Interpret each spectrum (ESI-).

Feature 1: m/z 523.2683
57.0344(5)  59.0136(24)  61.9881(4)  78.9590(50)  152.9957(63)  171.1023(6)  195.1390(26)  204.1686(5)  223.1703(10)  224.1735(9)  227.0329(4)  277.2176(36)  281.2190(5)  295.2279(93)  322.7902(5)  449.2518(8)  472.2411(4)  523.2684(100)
C24H44O10P-; most likely C24H45O10P as [M-H]-. No structure assigned. Confidence 0.96. Collision energy 27.5.
Peak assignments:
- 57.0344: C3H5O-
- 59.0136: C2H3O2-
- 78.9590: O3P-
- 152.9957: C3H6O5P-
- 171.1023: C9H15O3-
- 195.1390: C12H19O2-
- 223.1703: C14H23O2-
- 227.0329: C6H12O7P-
- 277.2176: C18H29O2-
- 295.2279: C18H31O3-
- 523.2684: precursor

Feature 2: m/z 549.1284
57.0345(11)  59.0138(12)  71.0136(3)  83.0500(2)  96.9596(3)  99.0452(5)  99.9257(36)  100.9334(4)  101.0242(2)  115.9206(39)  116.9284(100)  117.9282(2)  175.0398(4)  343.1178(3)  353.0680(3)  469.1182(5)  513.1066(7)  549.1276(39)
Small ions: 99.0452 C5H7O2-, 59.0138 C2H3O2-, 57.0345 C3H5O-. Collision energy 27.5.

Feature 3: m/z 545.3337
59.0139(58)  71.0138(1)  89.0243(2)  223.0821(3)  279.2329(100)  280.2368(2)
Formula candidates: C28H49O10- (score 0.87, explains 94%). Under C28H49O10-: main product ions: 279.2329 C18H31O2-, 59.0139 C2H3O2-. Collision energy 27.5.

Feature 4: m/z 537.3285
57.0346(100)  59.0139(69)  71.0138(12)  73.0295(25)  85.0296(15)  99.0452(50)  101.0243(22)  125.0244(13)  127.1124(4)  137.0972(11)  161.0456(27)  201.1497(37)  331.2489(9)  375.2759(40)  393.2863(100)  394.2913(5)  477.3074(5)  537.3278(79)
Mass differences fit C6H10O5 to 375.2759. Formula candidates: C26H49O11- (score 0.86, explains 95%). Under C26H49O11-: fragments: 477.3074 C24H45O9-, 393.2863 C20H41O7-, 375.2759 C20H39O6-, 331.2489 C18H35O5-, 201.1497 C11H21O3-, 161.0456 C6H9O5-, 137.0972 C9H13O-, 127.1124 C8H15O-, 125.0244 C6H5O3-, 101.0243 C4H5O3-, 99.0452 C5H7O2-, 85.0296 C4H5O2-, 73.0295 C3H5O2-, 71.0138 C3H3O2-, 59.0139 C2H3O2-, 57.0346 C3H5O-. Collision energy 27.5.

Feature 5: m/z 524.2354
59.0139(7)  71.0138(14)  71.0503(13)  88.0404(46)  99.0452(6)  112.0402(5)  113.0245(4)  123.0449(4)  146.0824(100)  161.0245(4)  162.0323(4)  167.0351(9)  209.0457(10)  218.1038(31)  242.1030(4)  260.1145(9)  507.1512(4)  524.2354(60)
Formula candidates: C22H38NO13- (score 0.83, explains 97%); C23H42NO8S2- (score 0.16, explains 97%). Under C22H38NO13-: assigned ions: 260.1145 C11H18NO6-, 218.1038 C9H16NO5-, 209.0457 C10H9O5-, 167.0351 C8H7O4-, 146.0824 C6H12NO3-, 123.0449 C7H7O2-, 112.0402 C5H6NO2-, 99.0452 C5H7O2-, 88.0404 C3H6NO2-, 71.0503 C4H7O-, 71.0138 C3H3O2-, 59.0139 C2H3O2-. Collision energy 27.5.

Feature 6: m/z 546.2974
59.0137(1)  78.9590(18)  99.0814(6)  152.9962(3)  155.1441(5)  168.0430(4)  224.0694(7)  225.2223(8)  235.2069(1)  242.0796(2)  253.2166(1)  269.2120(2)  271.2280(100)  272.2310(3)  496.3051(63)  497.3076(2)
Small ions: 155.1441 C10H19O-, 99.0814 C6H11O-. Formula candidates: C30H45NO6P- (score 0.29, explains 93%). Collision energy 27.5.

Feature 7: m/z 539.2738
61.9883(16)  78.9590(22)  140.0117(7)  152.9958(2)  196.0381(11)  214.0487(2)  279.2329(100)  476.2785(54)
Formula candidates: C23H44N2O10P- (score 0.10, explains 100%). Collision energy 27.5.

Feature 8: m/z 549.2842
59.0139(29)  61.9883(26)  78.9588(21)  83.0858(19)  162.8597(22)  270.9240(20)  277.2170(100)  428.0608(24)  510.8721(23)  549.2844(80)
Small ions: 59.0139 C2H3O2-. Formula candidates: C27H42N4O6P- (score 0.26, explains 52%). Collision energy 27.5.

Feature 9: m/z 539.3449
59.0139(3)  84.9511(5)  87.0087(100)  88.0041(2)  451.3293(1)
Small ions: 87.0087 C3H3O3-. Formula candidates: C27H47N4O7- (score 0.35, explains 87%). Collision energy 27.5.

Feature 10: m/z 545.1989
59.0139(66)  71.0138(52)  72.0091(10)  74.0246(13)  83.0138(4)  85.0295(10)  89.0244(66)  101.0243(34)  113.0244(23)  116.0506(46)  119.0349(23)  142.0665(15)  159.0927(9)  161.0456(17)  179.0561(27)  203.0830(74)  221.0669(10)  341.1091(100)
Formula candidates: C23H33N2O13- (score 0.77, explains 98%). Under C23H33N2O13-: main product ions: 341.1091 C12H21O11-, 221.0669 C8H13O7-, 203.0830 C11H11N2O2-, 179.0561 C6H11O6-, 161.0456 C6H9O5-, 159.0927 C10H11N2-, 142.0665 C10H8N-, 119.0349 C4H7O4-, 116.0506 C8H6N-, 113.0244 C5H5O3-, 101.0243 C4H5O3-, 89.0244 C3H5O3-, 85.0295 C4H5O2-, 74.0246 C2H4NO2-, 72.0091 C2H2NO2-, 71.0138 C3H3O2-, 59.0139 C2H3O2-. Collision energy 27.5.

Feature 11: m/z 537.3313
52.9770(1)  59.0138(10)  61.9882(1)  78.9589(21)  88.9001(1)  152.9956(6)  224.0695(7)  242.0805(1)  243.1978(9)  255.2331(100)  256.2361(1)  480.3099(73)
C25H50N2O8P-; most likely C25H51N2O8P as [M-H]-. No structure assigned. Confidence 0.83. Collision energy 27.5.
Structure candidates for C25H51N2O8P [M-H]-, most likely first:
- CCCCCCCCCCCCCCCC(=O)OCC(COP(=O)(O)OCCN(C)C)OC(=O)NC (in silico): 0.15
- none of these: 0.85
Peak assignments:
- 59.0138: C2H3O2-
- 78.9589: O3P-
- 152.9956: C3H6O5P-
- 224.0695: C7H15NO5P-
- 255.2331: C16H31O2-
- 480.3099: C23H47NO7P- (loss of C2H3NO)

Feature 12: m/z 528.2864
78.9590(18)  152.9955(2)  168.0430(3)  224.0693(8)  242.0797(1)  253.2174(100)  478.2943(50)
Tentatively the lipid LPC 16:1 (C24H48NO7P, [M+Cl]-). Confidence 0.64. Collision energy 27.5.
Peak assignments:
- 253.2174: C16H29O2-

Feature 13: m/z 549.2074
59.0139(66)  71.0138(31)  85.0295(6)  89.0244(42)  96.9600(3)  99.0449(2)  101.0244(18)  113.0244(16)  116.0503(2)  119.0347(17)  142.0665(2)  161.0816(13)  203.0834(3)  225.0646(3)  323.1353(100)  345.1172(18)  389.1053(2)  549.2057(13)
Small ions: 161.0816 C7H13O4-, 119.0347 C4H7O4-, 113.0244 C5H5O3-, 101.0244 C4H5O3-, 89.0244 C3H5O3-, 85.0295 C4H5O2-, 71.0138 C3H3O2-, 59.0139 C2H3O2-. Often a marker: 113.0244 (hexuronic acid or hexose fragment), 89.0244 (lactate); isomers are possible. Formula candidates: C30H33N2O6S- (score 0.09, explains 96%). Collision energy 27.5.

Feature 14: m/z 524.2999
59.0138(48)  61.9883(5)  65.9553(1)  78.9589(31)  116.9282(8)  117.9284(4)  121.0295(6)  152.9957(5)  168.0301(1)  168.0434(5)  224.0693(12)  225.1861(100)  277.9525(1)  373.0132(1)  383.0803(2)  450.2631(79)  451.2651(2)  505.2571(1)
Tentatively the lipid LPC 14:1 (C22H44NO7P, [M+CH3COO]-). Confidence 0.54. Collision energy 27.5.
Peak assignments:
- 59.0138: C2H3O2-
- 78.9589: O3P-
- 121.0295: C7H5O2-
- 152.9957: C3H6O5P-
- 168.0434: C4H11NO4P-
- 224.0693: C7H15NO5P-
- 225.1861: C14H25O2-
- 450.2631: C21H41NO7P- (loss of C3H6O2)

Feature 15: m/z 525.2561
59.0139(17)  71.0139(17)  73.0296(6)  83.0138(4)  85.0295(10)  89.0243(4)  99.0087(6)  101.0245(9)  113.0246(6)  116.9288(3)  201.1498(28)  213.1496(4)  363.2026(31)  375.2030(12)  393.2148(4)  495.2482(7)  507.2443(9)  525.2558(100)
Ion formula probably C23H41O13-. Confidence 0.85. Collision energy 27.5.
Peak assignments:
- 59.0139: C2H3O2-
- 71.0139: C3H3O2-
- 73.0296: C3H5O2-
- 83.0138: C4H3O2-
- 85.0295: C4H5O2-
- 89.0243: C3H5O3-
- 99.0087: C4H3O3-
- 101.0245: C4H5O3-
- 113.0246: C5H5O3-
- 201.1498: C11H21O3-
- 213.1496: C12H21O3-
- 363.2026: C17H31O8-
- 375.2030: C18H31O8-
- 507.2443: C23H39O12- (loss of H2O)
- 525.2558: precursor

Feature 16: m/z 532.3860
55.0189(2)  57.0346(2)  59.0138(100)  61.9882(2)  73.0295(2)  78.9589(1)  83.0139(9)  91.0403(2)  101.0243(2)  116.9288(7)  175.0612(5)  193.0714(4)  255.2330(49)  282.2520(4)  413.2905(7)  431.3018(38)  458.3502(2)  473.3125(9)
Formula candidates: C28H54NO8- (score 0.82, explains 87%). The first would be C26H51NO6 as [M+CH3COO]-. Under C28H54NO8-: assigned ions: 473.3125 C25H45O8-, 431.3018 C23H43O7-, 413.2905 C23H41O6-, 255.2330 C16H31O2-, 175.0612 C7H11O5-, 83.0139 C4H3O2-, 59.0138 C2H3O2-. Collision energy 27.5.

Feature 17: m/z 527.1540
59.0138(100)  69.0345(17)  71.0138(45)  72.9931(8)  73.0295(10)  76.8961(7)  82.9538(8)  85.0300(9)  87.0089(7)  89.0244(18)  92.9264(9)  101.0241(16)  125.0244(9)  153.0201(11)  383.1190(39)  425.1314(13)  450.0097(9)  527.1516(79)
Small ions: 125.0244 C6H5O3-, 101.0241 C4H5O3-, 89.0244 C3H5O3-, 87.0089 C3H3O3-, 73.0295 C3H5O2-, 72.9931 C2HO3-, 71.0138 C3H3O2-, 69.0345 C4H5O-, 59.0138 C2H3O2-. Often a marker: 89.0244 (lactate); isomers are possible. Collision energy 27.5.

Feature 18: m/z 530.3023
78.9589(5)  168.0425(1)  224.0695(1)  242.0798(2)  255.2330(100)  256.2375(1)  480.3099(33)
Likely the lipid LPC 16:0 (C24H50NO7P, [M+Cl]-). Confidence 0.85. Collision energy 27.5.
Peak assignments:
- 255.2330: C16H31O2-

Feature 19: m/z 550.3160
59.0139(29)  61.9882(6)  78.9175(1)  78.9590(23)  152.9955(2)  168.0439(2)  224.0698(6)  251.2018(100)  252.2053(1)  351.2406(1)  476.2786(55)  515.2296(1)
Tentatively the lipid LPC 16:2 (C24H46NO7P, [M+CH3COO]-). Confidence 0.66. Collision energy 27.5.
Peak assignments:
- 59.0139: C2H3O2-
- 78.9590: O3P-
- 224.0698: C7H15NO5P-
- 251.2018: C16H27O2-
- 476.2786: C23H43NO7P- (loss of C3H6O2)

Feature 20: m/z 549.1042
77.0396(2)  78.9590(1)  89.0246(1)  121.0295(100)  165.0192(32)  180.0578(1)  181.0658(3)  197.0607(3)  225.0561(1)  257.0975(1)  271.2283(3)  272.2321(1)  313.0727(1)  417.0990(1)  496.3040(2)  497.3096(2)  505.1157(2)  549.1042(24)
Tentatively O=C(O)c1ccc(C(=O)OCCOC(=O)c2ccc(C(=O)OCCOC(=O)c3ccc(C(=O)O)cc3)cc2)cc1 or a related isomer (C28H22O12, [M-H]-). Confidence 0.50. Collision energy 27.5.
Structure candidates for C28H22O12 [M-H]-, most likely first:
- O=C(O)c1ccc(C(=O)OCCOC(=O)c2ccc(C(=O)OCCOC(=O)c3ccc(C(=O)O)cc3)cc2)cc1: 0.38
- none of these: 0.62
Peak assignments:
- 121.0295: C7H5O2-
- 165.0192: C8H5O4-
- 549.1042: precursor

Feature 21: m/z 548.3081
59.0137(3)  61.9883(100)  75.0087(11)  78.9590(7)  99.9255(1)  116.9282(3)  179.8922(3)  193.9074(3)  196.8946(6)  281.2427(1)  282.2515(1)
Small ions: 75.0087 C2H3O3-. Formula candidates: C26H46NO11- (score 0.64, explains 52%). Collision energy 27.5.

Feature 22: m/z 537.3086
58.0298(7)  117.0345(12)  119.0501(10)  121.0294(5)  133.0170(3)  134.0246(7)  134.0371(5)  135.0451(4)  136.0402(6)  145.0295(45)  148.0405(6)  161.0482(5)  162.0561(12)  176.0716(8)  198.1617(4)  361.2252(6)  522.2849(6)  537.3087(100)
Small ions: 58.0298 C2H4NO-. Formula candidates: C30H41N4O5- (score 0.10, explains 100%). Collision energy 27.5.

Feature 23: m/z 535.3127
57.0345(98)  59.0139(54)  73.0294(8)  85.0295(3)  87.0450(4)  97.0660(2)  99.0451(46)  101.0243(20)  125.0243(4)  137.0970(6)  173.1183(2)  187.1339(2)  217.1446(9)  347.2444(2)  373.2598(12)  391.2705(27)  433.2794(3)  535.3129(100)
Ion formula probably C26H47O11-. Confidence 0.65. Collision energy 27.5.
Peak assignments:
- 57.0345: C3H5O-
- 59.0139: C2H3O2-
- 73.0294: C3H5O2-
- 87.0450: C4H7O2-
- 99.0451: C5H7O2-
- 101.0243: C4H5O3-
- 125.0243: C6H5O3-
- 137.0970: C9H13O-
- 217.1446: C11H21O4-
- 373.2598: C20H37O6-
- 391.2705: C20H39O7-
- 535.3129: precursor

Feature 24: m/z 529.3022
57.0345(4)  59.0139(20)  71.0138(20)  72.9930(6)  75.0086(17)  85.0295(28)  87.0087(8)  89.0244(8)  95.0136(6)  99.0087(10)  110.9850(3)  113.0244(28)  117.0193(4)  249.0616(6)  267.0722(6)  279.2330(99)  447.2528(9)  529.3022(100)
Tentatively CCCCCC=CCC=CCCCCCCCC(=O)OCC(O)COC1OC(C(=O)O)C(O)C(O)C1O or a related isomer (C27H46O10, [M-H]-). Class: Fatty Acyls. Confidence 0.51. Collision energy 27.5.
Structure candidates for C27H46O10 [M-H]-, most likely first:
- CCCCCC=CCC=CCCCCCCCC(=O)OCC(O)COC1OC(C(=O)O)C(O)C(O)C1O: 0.37
- none of these: 0.63
Peak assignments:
- 57.0345: C3H5O-
- 59.0139: C2H3O2-
- 71.0138: C3H3O2-
- 72.9930: C2HO3-
- 75.0086: C2H3O3-
- 85.0295: C4H5O2-
- 87.0087: C3H3O3-
- 89.0244: C3H5O3-
- 95.0136: C5H3O2-
- 99.0087: C4H3O3-
- 113.0244: C5H5O3-
- 117.0193: C4H5O4-
- 249.0616: C9H13O8-
- 267.0722: C9H15O9-
- 279.2330: C18H31O2-
- 529.3022: precursor

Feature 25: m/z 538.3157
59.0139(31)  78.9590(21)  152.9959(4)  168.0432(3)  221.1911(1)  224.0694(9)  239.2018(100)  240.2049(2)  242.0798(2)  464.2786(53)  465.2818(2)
The ion is C25H49NO9P-. Confidence 0.94. Collision energy 27.5.
Peak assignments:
- 59.0139: C2H3O2-
- 78.9590: O3P-
- 224.0694: C7H15NO5P-
- 239.2018: C15H27O2-
- 464.2786: C22H43NO7P- (loss of C3H6O2)

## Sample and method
Species named by the depositors: Triticum aestivum
Acquired on: Q Exactive
Dataset: Reference metabolome of Triticum aestivum, several tissues, redundant spectra removed
